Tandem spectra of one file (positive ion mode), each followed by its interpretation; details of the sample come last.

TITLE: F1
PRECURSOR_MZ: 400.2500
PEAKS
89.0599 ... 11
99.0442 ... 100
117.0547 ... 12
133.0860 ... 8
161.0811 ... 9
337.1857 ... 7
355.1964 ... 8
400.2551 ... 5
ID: Low-mass fragments fit 161.0811 C7H13O4+, 117.0547 C5H9O3+, 99.0442 C5H7O2+, 89.0599 C4H9O2+. No confident formula. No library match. Retention time: 220 s.

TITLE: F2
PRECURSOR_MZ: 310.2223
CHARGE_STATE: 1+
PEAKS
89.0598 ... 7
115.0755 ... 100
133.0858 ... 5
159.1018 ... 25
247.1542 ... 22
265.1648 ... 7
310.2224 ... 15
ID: Best ion formula, uncertain: C14H32NO6+. This ion alone may not settle the call. Confidence 0.57. Retention time: 220 s.
Peak formulas, by exact mass: 89.0598 = C4H9O2+; 115.0755 = C6H11O2+; 159.1018 = C8H15O3+; 247.1542 = C12H23O5+; 265.1648 = C12H25O6+; 310.2224 = C14H32NO6+ precursor

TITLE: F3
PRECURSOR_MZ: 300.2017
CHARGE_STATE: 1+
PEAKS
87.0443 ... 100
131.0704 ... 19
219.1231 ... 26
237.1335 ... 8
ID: Tentatively Hexaethylene glycol, OCCOCCOCCOCCOCCOCCO (C12H26O7, [M+NH4]+). Confidence 0.61. Retention time: 222 s.
Peak formulas, by exact mass: 87.0443 = C4H7O2+; 131.0704 = C6H11O3+; 219.1231 = C10H19O5+; 237.1335 = C10H21O6+
Ranked candidates for C12H26O7 [M+NH4]+: 0.61 Hexaethylene glycol, OCCOCCOCCOCCOCCOCCO; 0.39 something else

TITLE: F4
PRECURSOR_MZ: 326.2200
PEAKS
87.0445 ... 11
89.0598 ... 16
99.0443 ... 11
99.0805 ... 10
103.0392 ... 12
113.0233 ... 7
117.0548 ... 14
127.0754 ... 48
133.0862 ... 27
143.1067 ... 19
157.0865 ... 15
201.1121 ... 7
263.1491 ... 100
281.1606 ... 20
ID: Low-mass fragments fit 117.0548 C5H9O3+, 113.0233 C5H5O3+, 103.0392 C4H7O3+, 99.0805 C6H11O+, 99.0443 C5H7O2+, 89.0598 C4H9O2+, 87.0445 C4H7O2+. Commonly read as 89.0598 (polyethylene glycol unit), though other structures fit. No confident formula. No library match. Retention time: 222 s.

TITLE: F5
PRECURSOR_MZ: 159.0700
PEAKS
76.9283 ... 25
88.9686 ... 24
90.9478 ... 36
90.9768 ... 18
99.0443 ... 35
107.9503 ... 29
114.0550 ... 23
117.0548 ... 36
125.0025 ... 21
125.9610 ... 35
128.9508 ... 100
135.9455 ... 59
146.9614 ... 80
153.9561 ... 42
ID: Reads as inorganic or metal-containing ion. A better scan would help confirm this. Confidence 0.78. Retention time: 226 s.

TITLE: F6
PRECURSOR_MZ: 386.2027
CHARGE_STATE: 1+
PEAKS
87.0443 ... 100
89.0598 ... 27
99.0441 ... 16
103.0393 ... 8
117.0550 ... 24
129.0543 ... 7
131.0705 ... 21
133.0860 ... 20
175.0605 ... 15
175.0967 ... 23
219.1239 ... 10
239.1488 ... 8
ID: Best ion formula, uncertain: C15H32NO10+. Confidence 0.67. Retention time: 227 s.
Peak formulas, by exact mass: 87.0443 = C4H7O2+; 89.0598 = C4H9O2+; 99.0441 = C5H7O2+; 103.0393 = C4H7O3+; 117.0550 = C5H9O3+; 129.0543 = C6H9O3+; 131.0705 = C6H11O3+; 175.0605 = C7H11O5+; 175.0967 = C8H15O4+; 219.1239 = C10H19O5+; 239.1488 = C10H23O6+

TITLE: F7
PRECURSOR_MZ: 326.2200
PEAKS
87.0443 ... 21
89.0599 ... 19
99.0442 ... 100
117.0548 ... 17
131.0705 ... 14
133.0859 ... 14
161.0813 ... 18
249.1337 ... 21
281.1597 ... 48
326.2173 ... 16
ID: Low-mass fragments fit 117.0548 C5H9O3+, 99.0442 C5H7O2+, 89.0599 C4H9O2+, 87.0443 C4H7O2+. Commonly read as 89.0599 (polyethylene glycol unit), though other structures fit. No confident formula. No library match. Retention time: 228 s.

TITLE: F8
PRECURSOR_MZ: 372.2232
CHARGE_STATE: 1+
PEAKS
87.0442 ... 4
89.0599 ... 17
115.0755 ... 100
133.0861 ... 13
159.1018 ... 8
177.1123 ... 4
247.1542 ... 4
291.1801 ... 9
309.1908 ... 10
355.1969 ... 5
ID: [M+NH4]+ of C15H30O9; a weak lead is O=C(O)CCOCCOCCOCCOCCOCCOCCO or something close to it. Confidence 0.52. Retention time: 231 s.
Peak formulas, by exact mass: 87.0442 = C4H7O2+; 89.0599 = C4H9O2+; 115.0755 = C6H11O2+; 159.1018 = C8H15O3+; 247.1542 = C12H23O5+; 291.1801 = C14H27O6+; 309.1908 = C14H29O7+; 355.1969 = C15H31O9+

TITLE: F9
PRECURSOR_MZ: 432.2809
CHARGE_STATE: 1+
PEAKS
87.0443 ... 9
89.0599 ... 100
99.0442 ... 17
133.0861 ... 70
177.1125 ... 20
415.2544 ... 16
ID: [M+NH4]+ of C18H38O10, probably Nonaethylene glycol, OCCOCCOCCOCCOCCOCCOCCOCCOCCO. Likely class: Organooxygen compounds. Confidence 0.87. Retention time: 233 s.
Peak formulas, by exact mass: 87.0443 = C4H7O2+; 89.0599 = C4H9O2+ (piece *CCOCCO); 99.0442 = C5H7O2+; 415.2544 = C18H39O10+
Ranked candidates for C18H38O10 [M+NH4]+: 0.87 Nonaethylene glycol, OCCOCCOCCOCCOCCOCCOCCOCCOCCO; 0.13 something else

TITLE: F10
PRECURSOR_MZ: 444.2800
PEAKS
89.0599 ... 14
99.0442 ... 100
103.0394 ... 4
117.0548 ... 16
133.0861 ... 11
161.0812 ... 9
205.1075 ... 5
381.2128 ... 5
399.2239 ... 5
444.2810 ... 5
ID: Best ion formula, uncertain: C19H42NO10+. Confidence 0.54. Retention time: 235 s.
Peak formulas, by exact mass: 89.0599 = C4H9O2+; 99.0442 = C5H7O2+; 103.0394 = C4H7O3+; 117.0548 = C5H9O3+; 161.0812 = C7H13O4+; 205.1075 = C9H17O5+; 381.2128 = C17H33O9+; 399.2239 = C17H35O10+; 444.2810 = C19H42NO10+ precursor
Ranked candidates for C19H38O10 [M+NH4]+: 0.39 CCOC(=O)CCOCCOCCOCCOCCOCCOCCOCCO; 0.61 something else

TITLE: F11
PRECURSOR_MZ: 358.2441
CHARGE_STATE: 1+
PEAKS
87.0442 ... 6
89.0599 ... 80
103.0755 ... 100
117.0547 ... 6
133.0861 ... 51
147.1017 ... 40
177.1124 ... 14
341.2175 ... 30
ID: [M+NH4]+ of C15H32O8, probably COCCOCCOCCOCCOCCOCCOCCO. Likely class: Organooxygen compounds. Confidence 0.76. Retention time: 236 s.
Peak formulas, by exact mass: 87.0442 = C4H7O2+; 89.0599 = C4H9O2+; 103.0755 = C5H11O2+ (piece *CCOCCOC); 117.0547 = C5H9O3+; 147.1017 = C7H15O3+ (piece *CCOCCOCCOC); 341.2175 = C15H33O8+
Ranked candidates for C15H32O8 [M+NH4]+: 0.76 COCCOCCOCCOCCOCCOCCOCCO; 0.24 something else

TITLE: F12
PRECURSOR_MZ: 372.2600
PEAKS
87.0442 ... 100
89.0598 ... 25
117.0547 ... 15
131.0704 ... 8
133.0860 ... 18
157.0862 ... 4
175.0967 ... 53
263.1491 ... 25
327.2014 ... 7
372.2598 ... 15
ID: Best ion formula, uncertain: C16H38NO8+. Confidence 0.60. Retention time: 241 s.
Peak formulas, by exact mass: 87.0442 = C4H7O2+; 89.0598 = C4H9O2+; 117.0547 = C5H9O3+; 131.0704 = C6H11O3+; 157.0862 = C8H13O3+; 175.0967 = C8H15O4+; 327.2014 = C14H31O8+; 372.2598 = C16H38NO8+ precursor
Ranked candidates for C16H34O8 [M+NH4]+: 0.10 CCOC(COCCOCCOCCOCCOCCO)OCC (in silico); 0.90 something else

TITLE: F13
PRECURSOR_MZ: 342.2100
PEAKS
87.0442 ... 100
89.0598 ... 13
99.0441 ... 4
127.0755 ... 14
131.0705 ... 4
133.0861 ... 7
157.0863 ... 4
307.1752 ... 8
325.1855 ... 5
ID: Tentative formulas, best first: C18H32NO3S+ 0.80. Assuming C18H32NO3S+: fragments: 157.0863 C8H13O3+, 131.0705 C6H11O3+, 127.0755 C7H11O2+, 99.0441 C5H7O2+, 87.0442 C4H7O2+. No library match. Retention time: 242 s.

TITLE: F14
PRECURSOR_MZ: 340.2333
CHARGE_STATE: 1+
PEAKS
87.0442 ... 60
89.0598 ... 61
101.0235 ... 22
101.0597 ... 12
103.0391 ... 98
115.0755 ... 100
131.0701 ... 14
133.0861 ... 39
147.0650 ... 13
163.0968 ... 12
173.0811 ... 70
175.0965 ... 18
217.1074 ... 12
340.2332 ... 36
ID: Best ion formula, uncertain: C15H34NO7+. Confidence 0.54. Retention time: 244 s.
Peak formulas, by exact mass: 87.0442 = C4H7O2+; 89.0598 = C4H9O2+; 101.0235 = C4H5O3+; 101.0597 = C5H9O2+; 103.0391 = C4H7O3+; 115.0755 = C6H11O2+; 131.0701 = C6H11O3+; 147.0650 = C6H11O4+; 163.0968 = C7H15O4+; 173.0811 = C8H13O4+; 175.0965 = C8H15O4+; 340.2332 = C15H34NO7+ precursor

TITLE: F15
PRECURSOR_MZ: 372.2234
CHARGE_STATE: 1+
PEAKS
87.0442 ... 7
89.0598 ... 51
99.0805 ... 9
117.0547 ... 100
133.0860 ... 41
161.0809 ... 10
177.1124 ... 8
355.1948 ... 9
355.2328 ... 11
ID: [M+NH4]+ of C15H30O9, probably COC(=O)COCCOCCOCCOCCOCCOCCO. Likely class: Carboxylic acids and derivatives. Confidence 0.73. Retention time: 247 s.
Peak formulas, by exact mass: 87.0442 = C4H7O2+; 89.0598 = C4H9O2+ (piece *CCOCCO); 99.0805 = C6H11O+; 117.0547 = C5H9O3+; 161.0809 = C7H13O4+
Ranked candidates for C15H30O9 [M+NH4]+: 0.73 COC(=O)COCCOCCOCCOCCOCCOCCO; 0.05 O=C(O)CCOCCOCCOCCOCCOCCOCCO; 0.22 something else

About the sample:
Source given for the study: environmental samples
Instrument: Q Exactive
Extract: solid-phase extraction (PPL)
Setting: coral reef, Moorea
Material: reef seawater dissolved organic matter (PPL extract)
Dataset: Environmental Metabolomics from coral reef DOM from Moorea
